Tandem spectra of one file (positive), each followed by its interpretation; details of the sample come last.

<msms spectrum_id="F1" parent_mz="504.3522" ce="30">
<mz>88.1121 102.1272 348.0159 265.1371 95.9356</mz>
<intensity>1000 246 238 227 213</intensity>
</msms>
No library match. No formula scored well. Small ions: 102.1272 C6H16N+, 88.1121 C5H14N+. It comes off at 20.8 min.

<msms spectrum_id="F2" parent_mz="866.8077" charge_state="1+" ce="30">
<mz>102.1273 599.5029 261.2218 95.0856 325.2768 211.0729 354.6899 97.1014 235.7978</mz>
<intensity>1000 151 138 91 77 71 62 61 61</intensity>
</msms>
Best ion formula, uncertain: C54H106NO6+. The selected precursor is its M+2 isotope peak. It comes off at 20.7 min.

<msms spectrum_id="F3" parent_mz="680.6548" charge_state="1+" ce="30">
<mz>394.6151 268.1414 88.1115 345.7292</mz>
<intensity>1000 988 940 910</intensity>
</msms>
Best ion formula, uncertain: C43H86NO4+. It comes off at 20.8 min.

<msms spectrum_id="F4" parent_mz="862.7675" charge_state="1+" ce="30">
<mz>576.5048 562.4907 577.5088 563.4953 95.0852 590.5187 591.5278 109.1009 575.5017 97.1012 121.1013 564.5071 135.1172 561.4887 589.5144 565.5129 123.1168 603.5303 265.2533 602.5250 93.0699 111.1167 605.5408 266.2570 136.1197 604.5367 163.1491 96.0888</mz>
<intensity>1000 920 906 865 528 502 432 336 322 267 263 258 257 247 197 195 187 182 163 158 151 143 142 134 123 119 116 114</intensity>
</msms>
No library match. No formula scored well. Small ions: 123.1168 C9H15+, 121.1013 C9H13+, 111.1167 C8H15+, 109.1009 C8H13+, 97.1012 C7H13+, 95.0852 C7H11+, 93.0699 C7H9+. It comes off at 20.7 min.

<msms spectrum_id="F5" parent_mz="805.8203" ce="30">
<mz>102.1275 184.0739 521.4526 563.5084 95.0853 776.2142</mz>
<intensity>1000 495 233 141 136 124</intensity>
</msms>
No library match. No formula scored well. Small ions: 102.1275 C6H16N+, 95.0853 C7H11+. It comes off at 20.8 min.

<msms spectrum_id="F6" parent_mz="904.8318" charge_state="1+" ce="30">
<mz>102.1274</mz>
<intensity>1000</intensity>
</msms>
Best ion formula, uncertain: C57H110NO6+. Likely class: Glycerolipids. It comes off at 20.7 min.

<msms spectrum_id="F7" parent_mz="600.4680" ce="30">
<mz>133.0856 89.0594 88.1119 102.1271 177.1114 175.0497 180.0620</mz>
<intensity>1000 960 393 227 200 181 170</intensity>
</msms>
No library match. No formula scored well. Small ions: 133.0856 C6H13O3+, 102.1271 C6H16N+, 89.0594 C4H9O2+, 88.1119 C5H14N+. It comes off at 20.7 min.

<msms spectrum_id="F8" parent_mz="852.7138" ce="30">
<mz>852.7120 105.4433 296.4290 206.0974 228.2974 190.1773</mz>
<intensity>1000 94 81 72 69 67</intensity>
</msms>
Best ion formula, uncertain: C53H96NaO6+. The selected precursor is its M+1 isotope peak. The spectrum may be mixed. It comes off at 20.8 min.

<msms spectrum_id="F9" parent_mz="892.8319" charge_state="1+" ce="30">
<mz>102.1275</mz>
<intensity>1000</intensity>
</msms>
Best ion formula, uncertain: C56H110NO6+. Likely class: Glycerolipids. It comes off at 20.8 min.

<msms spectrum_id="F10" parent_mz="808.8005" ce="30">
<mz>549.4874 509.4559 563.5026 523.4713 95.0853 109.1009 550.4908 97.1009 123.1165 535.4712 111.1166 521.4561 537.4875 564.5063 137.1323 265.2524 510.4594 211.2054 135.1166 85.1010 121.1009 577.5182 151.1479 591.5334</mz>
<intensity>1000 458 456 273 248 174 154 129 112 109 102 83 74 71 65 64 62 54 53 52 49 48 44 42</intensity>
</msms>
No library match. No formula scored well. Small ions: 137.1323 C10H17+, 135.1166 C10H15+, 123.1165 C9H15+, 111.1166 C8H15+, 109.1009 C8H13+, 97.1009 C7H13+, 95.0853 C7H11+, 85.1010 C6H13+. The spectrum may be mixed. It comes off at 20.7 min.

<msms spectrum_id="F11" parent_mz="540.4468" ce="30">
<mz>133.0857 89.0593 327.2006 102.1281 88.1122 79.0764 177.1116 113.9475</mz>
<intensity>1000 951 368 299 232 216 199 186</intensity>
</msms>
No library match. No formula scored well. Small ions: 133.0857 C6H13O3+, 89.0593 C4H9O2+, 88.1122 C5H14N+. It comes off at 20.8 min.

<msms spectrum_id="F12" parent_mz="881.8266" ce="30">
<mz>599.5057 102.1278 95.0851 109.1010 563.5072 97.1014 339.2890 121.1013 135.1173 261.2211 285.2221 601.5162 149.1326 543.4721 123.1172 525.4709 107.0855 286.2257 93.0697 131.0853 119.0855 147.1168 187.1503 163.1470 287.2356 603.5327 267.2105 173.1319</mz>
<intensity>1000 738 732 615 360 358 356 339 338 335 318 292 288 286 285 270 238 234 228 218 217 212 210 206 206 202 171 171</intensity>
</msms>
Best ion formula, uncertain: C54H109N2O6+. This ion alone may not settle the call. It comes off at 20.7 min.
Assigned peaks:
93.0697 = C7H9+
95.0851 = C7H11+
97.1014 = C7H13+
102.1278 = C6H16N+
107.0855 = C8H11+
109.1010 = C8H13+
119.0855 = C9H11+
121.1013 = C9H13+
123.1172 = C9H15+
131.0853 = C10H11+
135.1173 = C10H15+
147.1168 = C11H15+
149.1326 = C11H17+
163.1470 = C12H19+
173.1319 = C13H17+
261.2211 = C18H29O+
267.2105 = C20H27+
287.2356 = C20H31O+
339.2890 = C21H39O3+
543.4721 = C31H63N2O5+

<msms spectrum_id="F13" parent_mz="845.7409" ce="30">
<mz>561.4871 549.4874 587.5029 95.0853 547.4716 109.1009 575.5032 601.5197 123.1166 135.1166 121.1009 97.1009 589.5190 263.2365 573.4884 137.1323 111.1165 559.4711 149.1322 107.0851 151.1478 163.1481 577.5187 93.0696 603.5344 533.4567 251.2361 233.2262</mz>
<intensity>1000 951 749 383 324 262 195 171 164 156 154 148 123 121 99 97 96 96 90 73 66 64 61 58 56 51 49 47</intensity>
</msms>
Best ion formula, uncertain: C53H98NO6+. It comes off at 20.8 min.

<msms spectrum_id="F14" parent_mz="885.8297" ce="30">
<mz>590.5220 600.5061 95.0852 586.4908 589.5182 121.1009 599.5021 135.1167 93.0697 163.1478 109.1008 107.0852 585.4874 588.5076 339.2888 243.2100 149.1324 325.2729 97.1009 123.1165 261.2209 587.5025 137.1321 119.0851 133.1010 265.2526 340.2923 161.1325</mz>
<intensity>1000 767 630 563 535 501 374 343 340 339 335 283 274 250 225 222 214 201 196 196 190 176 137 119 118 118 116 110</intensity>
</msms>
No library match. No formula scored well. Small ions: 163.1478 C12H19+, 161.1325 C12H17+, 149.1324 C11H17+, 137.1321 C10H17+, 135.1167 C10H15+, 133.1010 C10H13+, 123.1165 C9H15+, 121.1009 C9H13+, 119.0851 C9H11+, 109.1008 C8H13+, 107.0852 C8H11+, 97.1009 C7H13+, 95.0852 C7H11+, 93.0697 C7H9+. It comes off at 20.7 min.

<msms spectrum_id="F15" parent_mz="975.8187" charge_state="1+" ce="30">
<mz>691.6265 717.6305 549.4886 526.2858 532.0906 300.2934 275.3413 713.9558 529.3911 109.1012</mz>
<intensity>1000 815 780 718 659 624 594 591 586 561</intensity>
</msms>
Ion formula C63H108NO6+; adduct and structure open. The selected precursor is its M+1 isotope peak. It comes off at 20.8 min.

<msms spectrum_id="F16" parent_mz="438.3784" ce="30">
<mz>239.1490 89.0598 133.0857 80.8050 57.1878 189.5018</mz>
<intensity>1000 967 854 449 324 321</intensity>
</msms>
Ion C23H52NO6+, likely [M+NH4]+ of C23H48O6; structure open. Likely class: Organooxygen compounds. It comes off at 20.8 min.
Assigned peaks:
239.1490 = C10H23O6+
Structure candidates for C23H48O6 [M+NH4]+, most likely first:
2-[2-[2-[2-(2-tridecoxyethoxy)ethoxy]ethoxy]ethoxy]ethanol, CCCCCCCCCCCCCOCCOCCOCCOCCOCCO (0.15)
CCCCCCCCCCCC(C)OCCOCCOCCOCCOCCO (in silico) (0.05)
not listed (0.80)

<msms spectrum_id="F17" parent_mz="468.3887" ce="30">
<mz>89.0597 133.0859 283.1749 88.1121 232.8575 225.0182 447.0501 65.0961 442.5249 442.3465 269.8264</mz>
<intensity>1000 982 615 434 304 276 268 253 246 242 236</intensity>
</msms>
Best ion formula, uncertain: C24H54NO7+. This scan alone may not settle the call. It comes off at 20.8 min.
Assigned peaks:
283.1749 = C12H27O7+

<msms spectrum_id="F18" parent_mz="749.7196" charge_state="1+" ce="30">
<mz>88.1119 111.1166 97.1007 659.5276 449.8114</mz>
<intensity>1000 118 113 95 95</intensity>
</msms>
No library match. No formula scored well. Small ions: 111.1166 C8H15+, 97.1007 C7H13+, 88.1119 C5H14N+. It comes off at 20.8 min.

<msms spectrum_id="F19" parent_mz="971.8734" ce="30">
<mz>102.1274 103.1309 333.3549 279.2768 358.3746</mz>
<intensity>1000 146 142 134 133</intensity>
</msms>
Best ion formula, uncertain: C61H115N2O6+. This ion alone may not settle the call. It comes off at 20.8 min.
Assigned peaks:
102.1274 = C6H16N+

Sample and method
Organism or sample type: Caenorhabditis elegans
MS platform: Thermo Orbitrap ID-X Tribrid
Genotype: wild type
Medium: NGM plates with OP50, 51 mM NaCl
Method: positive mode lipidomics, C18
Material: whole worms (day 1 adults)
Time: day 1 adult
Sample: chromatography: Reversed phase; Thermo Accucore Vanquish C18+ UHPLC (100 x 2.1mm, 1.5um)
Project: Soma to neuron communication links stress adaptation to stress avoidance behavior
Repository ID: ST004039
